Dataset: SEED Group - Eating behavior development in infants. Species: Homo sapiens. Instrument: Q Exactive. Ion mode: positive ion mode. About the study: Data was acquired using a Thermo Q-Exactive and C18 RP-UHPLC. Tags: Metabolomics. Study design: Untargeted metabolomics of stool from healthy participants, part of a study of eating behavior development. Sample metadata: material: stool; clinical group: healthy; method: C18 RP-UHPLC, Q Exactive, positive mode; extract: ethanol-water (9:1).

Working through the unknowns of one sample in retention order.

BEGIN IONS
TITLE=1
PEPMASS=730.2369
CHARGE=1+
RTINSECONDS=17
106.9504 27
120.9661 35
150.9767 10
174.9376 10
177.0131 11
203.0522 24 C6H12NaO6+
208.0578 21 C8H11NNaO4+
226.0681 13 C8H13NNaO5+
242.9256 13
256.9408 16 C4HO13+
267.0219 18 C7H9NO10+•
365.1058 32
388.1210 46 C14H23NNaO10+
406.1323 25 C14H25NNaO11+
413.1035 17 C16H22NaO11+
429.0764 85 C13H19NO15+•
497.0617 12
511.1643 28
527.1363 12 C23H27O14+
550.1772 16
565.0472 17
730.2375 100 C26H45NNaO21+ (precursor)
END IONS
Likely Glycan LNT, CC(=O)NC1C(OC2C(O)C(CO)OC(OC3C(CO)OC(O)C(O)C3O)C2O)OC(CO)C(O)C1OC1OC(CO)C(O)C(O)C1O or a close isomer (C26H45NO21, [M+Na]+).
Possible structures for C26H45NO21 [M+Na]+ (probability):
0.05 Glycan LNT, CC(=O)NC1C(OC2C(O)C(CO)OC(OC3C(CO)OC(O)C(O)C3O)C2O)OC(CO)C(O)C1OC1OC(CO)C(O)C(O)C1O
0.04 beta-Gal-(1->3)-GlcNAc-(1->3)-Gal-(1->3)-Glc, CC(=O)NC1C(OC2C(O)C(CO)OC(OC3C(O)C(O)OC(CO)C3O)C2O)OC(CO)C(O)C1OC1OC(CO)C(O)C(O)C1O
0.03 CC(=O)NC1C(OC2C(O)C(O)OC(CO)C2O)OC(CO)C(O)C1OC1OC(CO)C(O)C(OC2OC(CO)C(O)C(O)C2O)C1O
0.88 none of these

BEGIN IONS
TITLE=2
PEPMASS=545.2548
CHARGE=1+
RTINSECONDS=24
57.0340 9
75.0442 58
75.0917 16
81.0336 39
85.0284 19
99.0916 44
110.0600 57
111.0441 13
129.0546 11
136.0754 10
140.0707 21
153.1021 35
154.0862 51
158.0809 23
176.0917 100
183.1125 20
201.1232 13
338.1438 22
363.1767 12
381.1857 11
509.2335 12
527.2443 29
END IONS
Losses from the precursor: H2O to 527.2443, 2 H2O to 509.2335. Formula candidates: C21H41N2O14+ (score 0.64, explains 100%). If right, neutral C21H40N2O14, [M+H]+. Under C21H41N2O14+: fragments: 527.2443 C21H39N2O13+, 509.2335 C21H37N2O12+, 381.1857 C15H29N2O9+, 363.1767 C15H27N2O8+, 338.1438 C13H24NO9+, 201.1232 C9H17N2O3+, 183.1125 C9H15N2O2+, 176.0917 C7H14NO4+, 158.0809 C7H12NO3+, 154.0862 C8H12NO2+, 153.1021 C8H13N2O+, 140.0707 C7H10NO2+, 136.0754 C8H10NO+, 129.0546 C6H9O3+, 111.0441 C6H7O2+, 110.0600 C6H8NO+, 99.0916 C5H11N2+, 85.0284 C4H5O2+, 81.0336 C5H5O+, 75.0917 C3H11N2+, 75.0442 C3H7O2+, 57.0340 C3H5O+.

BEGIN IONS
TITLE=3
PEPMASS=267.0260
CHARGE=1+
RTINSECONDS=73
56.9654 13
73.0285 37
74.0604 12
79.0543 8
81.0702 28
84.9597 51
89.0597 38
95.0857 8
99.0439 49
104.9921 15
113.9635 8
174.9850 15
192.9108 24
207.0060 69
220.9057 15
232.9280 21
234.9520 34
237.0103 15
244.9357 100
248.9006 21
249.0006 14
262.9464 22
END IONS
Losses from the precursor: C2H4O2 to 207.0060. Fragments with one fitting formula: 99.0439 C5H7O2+, 89.0597 C4H9O2+, 81.0702 C6H9+, 79.0543 C6H7+, 73.0285 C3H5O2+.

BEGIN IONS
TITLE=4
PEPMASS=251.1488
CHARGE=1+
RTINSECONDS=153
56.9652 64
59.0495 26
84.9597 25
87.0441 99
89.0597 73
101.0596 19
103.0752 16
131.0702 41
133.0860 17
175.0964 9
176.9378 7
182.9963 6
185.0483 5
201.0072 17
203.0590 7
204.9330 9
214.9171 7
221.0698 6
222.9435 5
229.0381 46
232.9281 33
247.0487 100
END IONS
Fragments with one fitting formula: 131.0702 C6H11O3+, 101.0596 C5H9O2+, 89.0597 C4H9O2+, 87.0441 C4H7O2+, 59.0495 C3H7O+.

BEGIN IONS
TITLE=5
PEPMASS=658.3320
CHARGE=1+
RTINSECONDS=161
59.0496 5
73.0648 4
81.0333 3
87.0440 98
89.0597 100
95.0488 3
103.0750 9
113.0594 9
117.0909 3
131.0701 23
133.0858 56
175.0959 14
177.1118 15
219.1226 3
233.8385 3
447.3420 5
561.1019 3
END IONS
Fragments with one fitting formula: 131.0701 C6H11O3+, 89.0597 C4H9O2+, 87.0440 C4H7O2+. Formula candidates: C34H48N3O10+ (score 0.08, explains 91%).

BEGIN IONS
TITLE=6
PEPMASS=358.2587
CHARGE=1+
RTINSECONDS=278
60.0812 15 C3H10N+
67.0545 21 C5H7+
69.0701 12 C5H9+
79.0544 13 C6H7+
81.0700 81 C6H9+
85.0284 13 C4H5O2+
91.0541 14 C7H7+
93.0699 17 C7H9+
95.0855 69 C7H11+
97.0647 23 C6H9O+
105.0697 17 C8H9+
107.0490 14 C7H7O+
119.0854 35 C9H11+
135.1170 16 C10H15+
137.1324 66 C10H17+
155.1430 38 C10H19O+
159.1166 15 C12H15+
177.1270 15 C12H17O+
299.1844 12 C16H27O5+ (C3H9N lost)
323.1671 23
341.1769 13
358.2583 100 C19H36NO5+ (precursor)
END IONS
C19H36NO5+; most likely C19H35NO5 as [M+H]+. No structure assigned.
Possible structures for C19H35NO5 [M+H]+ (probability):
0.08 CCCCCCC=CCC(O)CC(=O)OC(CCC(=O)[O-])[N+](C)(C)C (in silico)
0.92 none of these

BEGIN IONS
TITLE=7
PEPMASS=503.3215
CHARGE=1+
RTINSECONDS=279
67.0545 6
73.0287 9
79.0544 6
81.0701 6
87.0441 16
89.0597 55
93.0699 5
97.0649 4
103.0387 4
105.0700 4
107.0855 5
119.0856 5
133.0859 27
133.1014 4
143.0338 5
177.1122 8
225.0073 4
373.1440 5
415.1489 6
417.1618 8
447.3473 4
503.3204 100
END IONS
Formula candidates: C26H47O9+ (score 0.57, explains 79%). If right, neutral C26H46O9, [M+H]+. Under C26H47O9+: fragment formulas: 177.1122 C8H17O4+, 143.0338 C6H7O4+, 119.0856 C9H11+, 107.0855 C8H11+, 105.0700 C8H9+, 103.0387 C4H7O3+, 97.0649 C6H9O+, 93.0699 C7H9+, 89.0597 C4H9O2+, 87.0441 C4H7O2+, 81.0701 C6H9+, 79.0544 C6H7+, 73.0287 C3H5O2+, 67.0545 C5H7+.

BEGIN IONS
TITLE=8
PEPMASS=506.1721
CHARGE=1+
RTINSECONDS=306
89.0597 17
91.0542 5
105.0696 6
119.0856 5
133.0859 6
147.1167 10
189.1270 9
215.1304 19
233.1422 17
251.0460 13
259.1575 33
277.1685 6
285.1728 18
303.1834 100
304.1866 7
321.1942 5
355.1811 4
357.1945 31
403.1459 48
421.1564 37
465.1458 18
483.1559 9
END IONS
Fragments with one fitting formula: 147.1167 C11H15+, 105.0696 C8H9+, 89.0597 C4H9O2+.

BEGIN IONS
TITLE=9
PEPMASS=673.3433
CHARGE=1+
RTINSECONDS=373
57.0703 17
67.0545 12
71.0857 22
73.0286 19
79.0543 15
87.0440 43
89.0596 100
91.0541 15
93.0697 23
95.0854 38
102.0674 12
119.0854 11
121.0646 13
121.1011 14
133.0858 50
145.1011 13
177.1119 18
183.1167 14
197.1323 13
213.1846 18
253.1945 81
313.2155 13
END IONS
Fragments with one fitting formula: 145.1011 C11H13+, 121.1011 C9H13+, 119.0854 C9H11+, 95.0854 C7H11+, 93.0697 C7H9+, 91.0541 C7H7+, 89.0596 C4H9O2+, 87.0440 C4H7O2+, 79.0543 C6H7+, 73.0286 C3H5O2+, 71.0857 C5H11+, 67.0545 C5H7+, 57.0703 C4H9+. Formula candidates: C33H53O14+ (score 0.33, explains 100%).

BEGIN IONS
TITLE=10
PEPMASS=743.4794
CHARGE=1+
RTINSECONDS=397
57.0703 13 C4H9+
71.0857 19 C5H11+
73.0286 11 C3H5O2+
73.0650 9 C4H9O+
80.0546 7
85.1011 14 C6H13+
87.0440 39 C4H7O2+
89.0596 100 C4H9O2+
103.0388 12 C4H7O3+
113.0597 9 C6H9O2+
117.0907 6 C6H13O2+
121.0645 14 C8H9O+
131.0703 9 C6H11O3+
133.0858 53
147.0801 8 C10H11O+
165.0911 5 C10H13O2+
177.1120 15 C8H17O4+
227.2004 67 C14H27O2+
247.2050 9 C17H27O+
285.2053 21 C16H29O4+
291.2312 9 C19H31O2+
447.3461 5
END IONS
C36H71O15+; most likely C36H70O15 as [M+H]+. No structure assigned. Likely class: Carboxylic acids and derivatives.
Possible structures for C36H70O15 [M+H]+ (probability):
0.48 CCCCCCCCCCCC(=O)OCCOCCOCCOCCOCCOCCOCCOCCOCCOCCOCCOCC(=O)O
0.04 CCCCCCCCCCCC(=O)OCCOC(=O)COCCOCCOCCOCCOCCOCCOCCOCCOCCOCCO (in silico)
0.48 none of these

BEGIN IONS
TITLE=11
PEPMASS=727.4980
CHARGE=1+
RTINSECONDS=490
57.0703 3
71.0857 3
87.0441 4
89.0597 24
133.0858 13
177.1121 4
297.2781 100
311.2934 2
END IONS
Fragments with one fitting formula: 89.0597 C4H9O2+. Formula candidates: C40H71O11+ (score 0.71, explains 100%). If right, neutral C40H70O11, [M+H]+.

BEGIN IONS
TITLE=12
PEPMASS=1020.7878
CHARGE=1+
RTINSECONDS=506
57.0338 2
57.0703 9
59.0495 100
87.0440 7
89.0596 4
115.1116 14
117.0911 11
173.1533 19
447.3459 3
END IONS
Fragments with one fitting formula: 117.0911 C6H13O2+, 87.0440 C4H7O2+, 59.0495 C3H7O+, 57.0703 C4H9+.

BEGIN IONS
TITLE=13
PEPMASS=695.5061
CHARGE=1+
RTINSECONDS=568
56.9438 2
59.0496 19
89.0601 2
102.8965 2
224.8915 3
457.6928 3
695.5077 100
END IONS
Fragments with one fitting formula: 89.0601 C4H9O2+, 59.0496 C3H7O+. Formula candidates: C40H71O9+ (score 0.12, explains 49%).
